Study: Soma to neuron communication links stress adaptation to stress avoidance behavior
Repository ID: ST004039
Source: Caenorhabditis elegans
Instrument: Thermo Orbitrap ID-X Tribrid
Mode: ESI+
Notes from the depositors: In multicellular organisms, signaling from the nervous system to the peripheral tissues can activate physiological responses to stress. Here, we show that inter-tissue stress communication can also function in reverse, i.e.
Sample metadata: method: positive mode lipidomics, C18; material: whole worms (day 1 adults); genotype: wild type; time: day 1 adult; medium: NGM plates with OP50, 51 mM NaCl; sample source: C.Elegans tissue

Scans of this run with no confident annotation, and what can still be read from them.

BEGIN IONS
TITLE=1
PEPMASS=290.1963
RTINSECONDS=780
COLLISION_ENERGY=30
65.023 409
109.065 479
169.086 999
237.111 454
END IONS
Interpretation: Ion formula probably C14H28NO5+. This scan alone may not settle the call. Some main peaks are unassigned, so the spectrum may be mixed. The spectrum may be mixed.

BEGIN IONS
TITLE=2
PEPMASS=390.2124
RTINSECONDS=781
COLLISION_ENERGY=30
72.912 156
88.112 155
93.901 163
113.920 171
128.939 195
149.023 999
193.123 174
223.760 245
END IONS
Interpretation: Small ions: 149.023 C8H5O3+, 88.112 C5H14N+. Commonly read as 149.023 (phthalate), though other structures fit. The spectrum may be mixed.

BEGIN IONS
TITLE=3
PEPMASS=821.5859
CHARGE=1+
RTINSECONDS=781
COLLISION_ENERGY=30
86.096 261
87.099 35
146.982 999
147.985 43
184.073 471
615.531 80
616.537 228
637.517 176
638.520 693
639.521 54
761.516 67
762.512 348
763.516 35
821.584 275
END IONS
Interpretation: Ion formula probably C47H83NO8P+. The selected precursor is its M+1 isotope peak.

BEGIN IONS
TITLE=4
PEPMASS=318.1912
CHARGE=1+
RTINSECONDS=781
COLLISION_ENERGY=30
50.924 492
99.044 999 C5H7O2+
101.059 506 C5H9O2+
201.092 518
END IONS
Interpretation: Ion formula C15H28NO6+; adduct and structure open. This scan alone may not settle the call.

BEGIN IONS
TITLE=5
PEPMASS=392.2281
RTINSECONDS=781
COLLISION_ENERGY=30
57.070 95 C4H9+
58.913 64
97.064 73 C6H9O+
102.958 66
149.009 125 C4H5O6+
149.023 999 C8H5O3+
150.026 336
167.034 118 C8H7O4+
195.773 65
END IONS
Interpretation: Ion formula probably C18H34NO8+. The call may need more than this one scan. The spectrum may be mixed.

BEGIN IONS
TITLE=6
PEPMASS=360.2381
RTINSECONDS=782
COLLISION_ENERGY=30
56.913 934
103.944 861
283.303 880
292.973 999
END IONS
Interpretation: Ion formula probably C18H34NO6+. Another ion of the same compound would help confirm this. Some main peaks are unassigned, so the spectrum may be mixed.

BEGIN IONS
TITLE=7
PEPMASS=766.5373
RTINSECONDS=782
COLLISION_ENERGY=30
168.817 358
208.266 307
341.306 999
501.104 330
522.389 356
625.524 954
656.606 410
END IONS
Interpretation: Ion formula probably C43H77NO8P+.

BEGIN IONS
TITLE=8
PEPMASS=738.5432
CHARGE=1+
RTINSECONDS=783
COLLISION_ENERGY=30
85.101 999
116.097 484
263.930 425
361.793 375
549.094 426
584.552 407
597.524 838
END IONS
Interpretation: Ion formula probably C42H77NO7P+. This scan alone may not settle the call.

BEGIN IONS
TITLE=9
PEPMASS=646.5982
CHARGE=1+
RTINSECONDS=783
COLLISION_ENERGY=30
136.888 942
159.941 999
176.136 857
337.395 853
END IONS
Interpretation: Ion formula probably C38H80NO6+. Another ion of the same compound would help confirm this. Some main peaks are unassigned, so the spectrum may be mixed.

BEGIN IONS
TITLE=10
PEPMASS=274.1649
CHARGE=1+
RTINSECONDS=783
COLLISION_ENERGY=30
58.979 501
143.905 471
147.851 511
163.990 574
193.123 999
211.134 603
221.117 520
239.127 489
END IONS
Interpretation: Ion formula probably C13H24NO5+. This scan alone may not settle the call.

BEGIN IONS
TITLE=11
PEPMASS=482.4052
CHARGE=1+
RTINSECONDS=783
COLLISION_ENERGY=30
89.060 913
133.086 999
217.003 306
283.174 598 C12H27O7+
END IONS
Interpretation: C25H56NO7+; most likely C25H52O7 as [M+NH4]+. No structure assigned. Likely class: Organooxygen compounds. This scan alone may not settle the call.
Chance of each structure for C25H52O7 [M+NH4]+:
  CCCCCCCCCCCCCOCCOCCOCCOCCOCCOCCO: 30%
  CCCCCCCCCCCC(C)OCCOCCOCCOCCOCCOCCO (in silico): 4%
  CC(C)CCCCCCCCCCOCCOCCOCCOCCOCCOCCO: 3%
  other: 63%

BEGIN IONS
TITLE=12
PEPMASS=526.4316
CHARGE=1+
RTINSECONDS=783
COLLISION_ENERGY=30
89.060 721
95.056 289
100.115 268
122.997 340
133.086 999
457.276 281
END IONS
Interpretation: Ion formula probably C27H60NO8+. This scan alone may not settle the call.
Chance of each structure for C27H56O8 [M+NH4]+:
  CCCCCCCCCCCCCOCCOCCOCCOCCOCCOCCOCCO: 12%
  other: 88%

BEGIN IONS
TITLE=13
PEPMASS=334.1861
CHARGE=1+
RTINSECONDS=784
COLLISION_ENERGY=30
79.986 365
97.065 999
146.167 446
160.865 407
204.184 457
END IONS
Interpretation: Ion formula C15H28NO7+; adduct and structure open. This scan alone may not settle the call. Some main peaks are unassigned, so the spectrum may be mixed.

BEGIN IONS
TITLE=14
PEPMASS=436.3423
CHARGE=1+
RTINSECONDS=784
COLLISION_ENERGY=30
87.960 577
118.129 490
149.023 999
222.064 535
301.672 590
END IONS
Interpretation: Ion formula probably C26H46NO4+. Some main peaks are unassigned, so the spectrum may be mixed.

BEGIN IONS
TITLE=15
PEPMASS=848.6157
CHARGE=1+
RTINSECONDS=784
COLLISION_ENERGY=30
104.032 31
113.838 32
184.053 56
184.073 999 C5H15NO4P+
335.059 37
438.839 32
END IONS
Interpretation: Ion formula probably C49H87NO8P+. Likely class: Glycerophospholipids.

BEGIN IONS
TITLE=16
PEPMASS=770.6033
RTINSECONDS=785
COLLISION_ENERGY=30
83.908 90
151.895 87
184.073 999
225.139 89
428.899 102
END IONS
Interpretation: Ion formula probably C42H86NNaO7P+. Likely class: Glycerophospholipids.

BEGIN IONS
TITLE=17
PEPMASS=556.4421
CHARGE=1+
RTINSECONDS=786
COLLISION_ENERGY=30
80.062 739
89.060 999 C4H9O2+
133.087 929 C6H13O3+
152.884 690
END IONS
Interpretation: Ion formula probably C28H62NO9+. Likely class: Organooxygen compounds.
Chance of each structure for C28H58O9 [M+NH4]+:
  Octaethylene glycol monododecyl ether, CCCCCCCCCCCCOCCOCCOCCOCCOCCOCCOCCOCCO: 30%
  CCCCCCOCCOCCOCCOCCOCCOCCOCCOCCOCCCCCC: 7%
  CCCCCCCOCCOCCOCCOCCOCCOCCOCCOCCOCCCCC: 6%
  other: 57%

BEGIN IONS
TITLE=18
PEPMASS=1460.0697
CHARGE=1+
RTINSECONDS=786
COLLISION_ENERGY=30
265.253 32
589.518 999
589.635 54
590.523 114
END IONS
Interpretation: Ion formula probably C80H153N2O16P2+. Another ion of the same compound would help confirm this. Some main peaks are unassigned, so the spectrum may be mixed.

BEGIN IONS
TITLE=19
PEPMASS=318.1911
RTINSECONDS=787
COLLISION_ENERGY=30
97.065 753 C6H9O+
99.044 999 C5H7O2+
115.132 619
126.018 674 C5H4NO3+
311.801 633
END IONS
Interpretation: Ion formula probably C15H28NO6+.

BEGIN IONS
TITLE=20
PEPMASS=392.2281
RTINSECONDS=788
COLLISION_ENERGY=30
57.070 122 C4H9+
71.085 124 C5H11+
72.884 99
96.998 112
97.065 145 C6H9O+
131.069 114
149.023 999 C8H5O3+
150.027 405
167.036 128
END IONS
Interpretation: Ion formula probably C18H34NO8+. The call may need more than this one scan. The spectrum may be mixed.

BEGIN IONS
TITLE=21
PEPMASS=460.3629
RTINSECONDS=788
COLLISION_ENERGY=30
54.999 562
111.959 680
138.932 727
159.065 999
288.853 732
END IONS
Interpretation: Ion formula C25H50NO6+; adduct and structure open. This scan alone may not settle the call. Some main peaks are unassigned, so the spectrum may be mixed.

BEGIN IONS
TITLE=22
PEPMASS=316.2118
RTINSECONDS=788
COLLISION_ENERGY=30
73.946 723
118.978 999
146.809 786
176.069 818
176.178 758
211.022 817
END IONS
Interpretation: Ion formula probably C16H30NO5+. This scan alone may not settle the call. Some main peaks are unassigned, so the spectrum may be mixed. The spectrum may be mixed.

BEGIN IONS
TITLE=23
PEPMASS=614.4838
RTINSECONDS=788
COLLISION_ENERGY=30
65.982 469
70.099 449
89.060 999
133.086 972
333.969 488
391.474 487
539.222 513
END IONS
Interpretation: Ion formula probably C31H68NO10+.

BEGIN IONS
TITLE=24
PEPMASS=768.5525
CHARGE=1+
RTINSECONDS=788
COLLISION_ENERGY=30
111.121 266
184.074 454 C5H15NO4P+
332.377 266
527.134 259
627.536 999
END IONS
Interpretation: Ion formula probably C43H79NO8P+. Likely class: Glycerophospholipids.

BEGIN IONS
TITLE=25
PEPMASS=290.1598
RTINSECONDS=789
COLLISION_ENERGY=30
67.043 455
95.073 460
137.010 450
169.085 999 C9H13O3+
END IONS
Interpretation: Ion formula C13H24NO6+; adduct and structure open. This scan alone may not settle the call.
Chance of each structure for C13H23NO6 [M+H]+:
  diethyl 2-[(2S)-4-methyl-1-nitropentan-2-yl]propanedioate, CCOC(=O)C(C(=O)OCC)C(CC(C)C)C[N+](=O)[O-]: 20%
  other: 80%

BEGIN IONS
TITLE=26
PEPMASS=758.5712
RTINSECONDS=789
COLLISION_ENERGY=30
121.964 135 CHNO4P+
184.074 999 C5H15NO4P+
382.374 136
589.522 268 C41H67NO+•
END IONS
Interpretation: C42H81NO8P+; most likely C42H80NO8P as [M+H]+. No structure assigned. This scan alone may not settle the call.

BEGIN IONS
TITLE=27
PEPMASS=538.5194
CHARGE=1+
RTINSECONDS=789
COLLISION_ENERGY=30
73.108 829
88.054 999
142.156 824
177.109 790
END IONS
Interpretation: Ion formula probably C34H68NO3+. This scan alone may not settle the call. Some main peaks are unassigned, so the spectrum may be mixed.

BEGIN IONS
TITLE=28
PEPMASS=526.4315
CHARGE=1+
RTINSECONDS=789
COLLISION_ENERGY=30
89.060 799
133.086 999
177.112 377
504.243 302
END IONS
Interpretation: C27H60NO8+; most likely C27H56O8 as [M+NH4]+. No structure assigned. Likely class: Organooxygen compounds.

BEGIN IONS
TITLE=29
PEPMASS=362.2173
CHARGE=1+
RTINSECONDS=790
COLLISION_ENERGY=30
97.065 790 C6H9O+
99.044 999 C5H7O2+
105.885 803
332.324 832
END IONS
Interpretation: Ion formula probably C17H32NO7+.
Chance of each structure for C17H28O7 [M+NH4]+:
  [6-oxo-6-(2-prop-2-enoyloxyethoxy)hexyl] 6-hydroxyhexanoate, C=CC(=O)OCCOC(=O)CCCCCOC(=O)CCCCCO: 34%
  other: 66%
